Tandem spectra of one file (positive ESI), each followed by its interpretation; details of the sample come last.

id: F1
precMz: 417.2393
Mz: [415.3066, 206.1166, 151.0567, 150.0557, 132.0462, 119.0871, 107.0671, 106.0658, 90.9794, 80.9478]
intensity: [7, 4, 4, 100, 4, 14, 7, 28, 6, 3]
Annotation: Tentative composition C23H33N2O5+. A better scan would help confirm this. Confidence 0.78. RT = 395 s.
Fragment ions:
- 106.0658 C7H8N+
- 150.0557 C8H8NO2+

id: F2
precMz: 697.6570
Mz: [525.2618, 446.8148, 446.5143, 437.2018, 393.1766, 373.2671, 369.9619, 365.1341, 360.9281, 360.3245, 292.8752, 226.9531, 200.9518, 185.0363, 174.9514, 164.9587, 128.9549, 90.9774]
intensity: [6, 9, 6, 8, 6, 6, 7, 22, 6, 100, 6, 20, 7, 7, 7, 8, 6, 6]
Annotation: Composition C44H86N2NaO2+; not identified further. A better scan would help confirm this. Confidence 0.95. RT = 388 s.
Fragment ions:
- 360.3245 C22H43NNaO+

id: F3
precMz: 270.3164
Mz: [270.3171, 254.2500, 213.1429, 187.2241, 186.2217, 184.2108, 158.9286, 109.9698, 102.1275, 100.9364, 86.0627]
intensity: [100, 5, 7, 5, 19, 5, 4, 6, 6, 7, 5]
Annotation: Composition C18H40N+; not identified further. RT = 371 s

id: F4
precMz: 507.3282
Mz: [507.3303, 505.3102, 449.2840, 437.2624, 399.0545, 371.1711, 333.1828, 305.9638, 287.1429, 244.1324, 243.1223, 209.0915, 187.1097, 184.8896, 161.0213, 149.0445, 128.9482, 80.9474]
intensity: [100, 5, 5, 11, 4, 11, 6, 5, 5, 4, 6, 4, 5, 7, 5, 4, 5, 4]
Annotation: Tentative composition C29H47O7+. A better scan would help confirm this. RT = 397 s

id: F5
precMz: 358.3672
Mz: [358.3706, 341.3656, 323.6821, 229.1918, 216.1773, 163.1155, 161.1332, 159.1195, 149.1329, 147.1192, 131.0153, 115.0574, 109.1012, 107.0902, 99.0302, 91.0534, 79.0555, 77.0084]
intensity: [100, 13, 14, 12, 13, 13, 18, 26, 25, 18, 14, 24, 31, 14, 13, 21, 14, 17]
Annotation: Tentative composition C22H48NO2+. A better scan would help confirm this. RT = 375 s

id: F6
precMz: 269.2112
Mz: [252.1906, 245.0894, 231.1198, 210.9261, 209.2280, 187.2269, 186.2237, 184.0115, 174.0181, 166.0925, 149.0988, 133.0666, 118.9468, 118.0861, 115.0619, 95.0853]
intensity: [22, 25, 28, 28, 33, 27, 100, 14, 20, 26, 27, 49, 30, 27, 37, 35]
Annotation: Tentative composition C16H29O3+. This spectrum alone may not be enough to confirm it. Some main peaks are unassigned, so the spectrum may be mixed. RT = 379 s

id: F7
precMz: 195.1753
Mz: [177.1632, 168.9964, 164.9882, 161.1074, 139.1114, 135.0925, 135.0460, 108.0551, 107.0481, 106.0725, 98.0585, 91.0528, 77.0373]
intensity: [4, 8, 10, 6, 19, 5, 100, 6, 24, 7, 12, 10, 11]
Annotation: Composition C13H23O+; not identified further. A better scan would help confirm this. Some main peaks are unassigned, so the spectrum may be mixed. RT = 370 s

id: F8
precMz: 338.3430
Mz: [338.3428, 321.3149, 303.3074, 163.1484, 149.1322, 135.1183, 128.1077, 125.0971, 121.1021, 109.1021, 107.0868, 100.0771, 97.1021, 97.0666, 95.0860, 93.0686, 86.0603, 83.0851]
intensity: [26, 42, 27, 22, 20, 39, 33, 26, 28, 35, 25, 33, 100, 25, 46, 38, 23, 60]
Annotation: Likely formula C22H43NO ([M+H]+, ion C22H44NO+). Confidence 0.93. RT = 383 s.
Fragment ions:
- 83.0851 C6H11+
- 86.0603 C4H8NO+
- 95.0860 C7H11+
- 97.1021 C7H13+
- 109.1021 C8H13+
- 121.1021 C9H13+
- 125.0971 C8H13O+
- 128.1077 C7H14NO+
- 149.1322 C11H17+
- 163.1484 C12H19+
- 321.3149 C22H41O+ (loss of NH3)
- 338.3428 C22H44NO+ precursor

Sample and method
Species: Prevotella nigrescens
MS platform: maXis
Sample: extract: methanol; material: bacterial culture; medium: reinforced clostridial medium with bile salts; strain: Prevotella nigrescens F0103; time: 72 h anaerobic incubation; method: polar C18 reverse phase, positive ESI, maXis Q-ToF
Title: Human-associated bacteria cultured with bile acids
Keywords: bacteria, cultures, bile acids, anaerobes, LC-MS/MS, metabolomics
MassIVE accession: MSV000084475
